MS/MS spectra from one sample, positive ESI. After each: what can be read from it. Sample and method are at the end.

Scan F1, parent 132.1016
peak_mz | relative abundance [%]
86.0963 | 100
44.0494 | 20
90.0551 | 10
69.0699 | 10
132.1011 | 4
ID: Likely Leucine, CC(C)CC(N)C(=O)O or a close isomer (C6H13NO2, [M+H]+). Class: Carboxylic acids and derivatives. Retention time: 13.4 min. CE 50.
Candidates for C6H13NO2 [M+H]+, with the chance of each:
Leucine, CC(C)CC(N)C(=O)O (0.82)
other (0.18)
Peaks:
44.0494 C2H6N+ loss of C4H8O2
69.0699 C5H9+ loss of CH5NO2
86.0963 C5H12N+ loss of CH2O2
90.0551 C3H8NO2+ loss of C3H6
132.1011 C6H14NO2+ (precursor)

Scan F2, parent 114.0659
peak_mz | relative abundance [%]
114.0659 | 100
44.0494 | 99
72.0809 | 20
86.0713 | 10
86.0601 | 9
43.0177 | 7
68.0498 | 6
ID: Likely Creatinine, CN1CC(=O)NC1=N (C4H7N3O, [M+H]+). Class: Carboxylic acids and derivatives. Retention time: 13.4 min. CE 50.
Candidates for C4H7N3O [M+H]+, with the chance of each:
Creatinine, CN1CC(=O)NC1=N (0.87)
other (0.13)
Peaks:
43.0177 C2H3O+ loss of C2H5N3
44.0494 C2H6N+ loss of C2H2N2O
86.0713 C3H8N3+ loss of CO
114.0659 C4H8N3O+ (precursor)

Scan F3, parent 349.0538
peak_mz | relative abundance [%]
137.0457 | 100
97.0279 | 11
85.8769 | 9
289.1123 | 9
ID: Tentatively Inosine-5'-monophosphate, O=c1nc[nH]c2c1ncn2C1OC(COP(=O)(O)O)C(O)C1O (C10H13N4O8P, [M+H]+). Retention time: 13.4 min. CE 50.
Candidates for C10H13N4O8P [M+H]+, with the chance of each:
Inosine-5'-monophosphate, O=c1nc[nH]c2c1ncn2C1OC(COP(=O)(O)O)C(O)C1O (0.60)
O=P(O)(O)OCC1OC(n2cnc3nc(O)ncc32)C(O)C1O (0.06)
Inosine 2'-phosphate, O=c1nc[nH]c2c1ncn2C1OC(CO)C(O)C1OP(=O)(O)O (0.06)
other (0.28)
Peaks:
97.0279 C5H5O2+
137.0457 C5H5N4O+

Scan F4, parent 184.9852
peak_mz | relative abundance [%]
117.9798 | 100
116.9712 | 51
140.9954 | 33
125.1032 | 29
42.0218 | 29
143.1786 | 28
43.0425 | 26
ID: Likely inorganic or metal-containing ion. A better scan would help confirm this. Retention time: 13.4 min. CE 50.

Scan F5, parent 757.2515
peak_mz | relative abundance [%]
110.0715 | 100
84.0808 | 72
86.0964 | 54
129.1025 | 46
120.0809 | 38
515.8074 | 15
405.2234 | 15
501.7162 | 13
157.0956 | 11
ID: Fragments with one fitting formula: 129.1025 C6H13N2O+, 120.0809 C8H10N+, 110.0715 C5H8N3+, 86.0964 C5H12N+, 84.0808 C5H10N+. The spectrum may be mixed. Retention time: 13.4 min. CE 50.

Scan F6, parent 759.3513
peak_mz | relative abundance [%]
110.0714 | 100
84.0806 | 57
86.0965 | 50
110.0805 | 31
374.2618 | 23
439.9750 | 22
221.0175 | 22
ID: Fragments with one fitting formula: 110.0714 C5H8N3+, 86.0965 C5H12N+, 84.0806 C5H10N+. The spectrum may be mixed. Retention time: 13.4 min. CE 50.

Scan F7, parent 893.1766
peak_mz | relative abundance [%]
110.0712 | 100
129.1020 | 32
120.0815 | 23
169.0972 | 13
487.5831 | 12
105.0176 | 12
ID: Fragments with one fitting formula: 169.0972 C8H13N2O2+, 129.1020 C6H13N2O+, 110.0712 C5H8N3+. The spectrum may be mixed. Retention time: 13.4 min. CE 50.

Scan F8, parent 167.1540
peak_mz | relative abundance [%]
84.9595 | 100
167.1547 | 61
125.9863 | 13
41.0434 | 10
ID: Tentative composition C10H19N2+. Some main peaks are unassigned, so the spectrum may be mixed. The spectrum may be mixed. Retention time: 13.4 min. CE 50.

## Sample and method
Organism: Homo sapiens (uninfected)
Mass spectrometer: Thermo Orbitrap Exploris 240
Run details: health: uninfected; material: red blood cells; time: 12 h; treatment: vehicle (DMSO); chromatography: HILIC; Atlantis Premier BEH Z-HILIC (100 x 2.1mm, 1.7um)
Data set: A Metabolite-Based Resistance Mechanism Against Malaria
